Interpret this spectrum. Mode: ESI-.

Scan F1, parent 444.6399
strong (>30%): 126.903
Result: Reads as inorganic or metal-containing ion. A better scan would help confirm this. Estimated probability 0.78. Eluted at 19.9 min. Collision energy 25.

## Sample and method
Source: Mus musculus
Instrument: Thermo Q Exactive Plus Orbitrap
Study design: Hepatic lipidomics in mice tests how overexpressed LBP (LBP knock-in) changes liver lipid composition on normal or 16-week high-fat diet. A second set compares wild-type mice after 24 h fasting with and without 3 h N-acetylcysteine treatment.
This injection: treatment: normal diet; method: negative mode, reversed phase C18; material: liver; time: 16 weeks; genotype: wild type
Study: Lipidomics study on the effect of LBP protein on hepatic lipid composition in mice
